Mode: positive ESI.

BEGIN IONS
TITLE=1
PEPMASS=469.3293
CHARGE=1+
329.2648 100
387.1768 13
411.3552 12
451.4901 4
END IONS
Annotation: Best ion formula, uncertain: C28H46NaO4+. A better scan would help confirm this. RT = 29.6 min

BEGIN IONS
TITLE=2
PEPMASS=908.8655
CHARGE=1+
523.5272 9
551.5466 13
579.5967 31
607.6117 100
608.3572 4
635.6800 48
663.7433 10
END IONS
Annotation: Ion formula C57H114NO6+; adduct and structure open. A better scan would help confirm this. RT = 29.6 min

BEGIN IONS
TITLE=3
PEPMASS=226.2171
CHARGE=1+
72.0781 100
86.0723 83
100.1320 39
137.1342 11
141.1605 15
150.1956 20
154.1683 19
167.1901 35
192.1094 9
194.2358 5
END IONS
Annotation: Best ion formula, uncertain: C14H28NO+. A better scan would help confirm this. Much of the strong signal is not assigned to this ion. RT = 29.7 min

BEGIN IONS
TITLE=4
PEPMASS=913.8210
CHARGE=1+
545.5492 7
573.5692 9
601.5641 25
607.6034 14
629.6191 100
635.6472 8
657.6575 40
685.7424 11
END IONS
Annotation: Best ion formula, uncertain: C57H110NaO6+. RT = 29.7 min

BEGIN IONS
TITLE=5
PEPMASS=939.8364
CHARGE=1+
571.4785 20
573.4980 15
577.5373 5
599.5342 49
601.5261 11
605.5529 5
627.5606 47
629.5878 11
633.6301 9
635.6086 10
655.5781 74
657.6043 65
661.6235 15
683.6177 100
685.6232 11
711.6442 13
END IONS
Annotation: Best ion formula, uncertain: C59H112NaO6+. A better scan would help confirm this. RT = 29.6 min

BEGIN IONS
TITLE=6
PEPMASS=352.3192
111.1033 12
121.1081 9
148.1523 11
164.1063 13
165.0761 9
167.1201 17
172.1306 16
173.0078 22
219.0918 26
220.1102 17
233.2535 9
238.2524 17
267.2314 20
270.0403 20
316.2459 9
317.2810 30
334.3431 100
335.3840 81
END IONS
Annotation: Best ion formula, uncertain: C20H43NNaO2+. This ion alone may not settle the call. Much of the strong signal is not assigned to this ion. RT = 29.8 min

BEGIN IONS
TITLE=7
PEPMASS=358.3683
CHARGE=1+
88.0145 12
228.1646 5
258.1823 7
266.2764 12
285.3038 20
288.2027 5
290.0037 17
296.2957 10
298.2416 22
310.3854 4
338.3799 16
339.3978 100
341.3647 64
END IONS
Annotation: Best ion formula, uncertain: C22H48NO2+. RT = 29.6 min

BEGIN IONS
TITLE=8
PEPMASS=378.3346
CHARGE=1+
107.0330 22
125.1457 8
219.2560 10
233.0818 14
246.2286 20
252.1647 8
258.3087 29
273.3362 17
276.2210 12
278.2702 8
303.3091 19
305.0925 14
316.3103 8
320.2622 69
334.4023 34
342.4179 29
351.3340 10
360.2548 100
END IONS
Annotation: Ion formula C22H45NNaO2+; adduct and structure open. This ion alone may not settle the call. Much of the strong signal is not assigned to this ion. RT = 29.6 min

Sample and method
Species: Homo sapiens
MS platform: LTQ Orbitrap Velos
Study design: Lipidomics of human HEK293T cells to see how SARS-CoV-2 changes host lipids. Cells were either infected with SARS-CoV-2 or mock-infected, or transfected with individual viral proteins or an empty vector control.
Material: cells
Strain: HEK293T
Time: 48 h
Treatment: viral protein orf8 plasmid
Study: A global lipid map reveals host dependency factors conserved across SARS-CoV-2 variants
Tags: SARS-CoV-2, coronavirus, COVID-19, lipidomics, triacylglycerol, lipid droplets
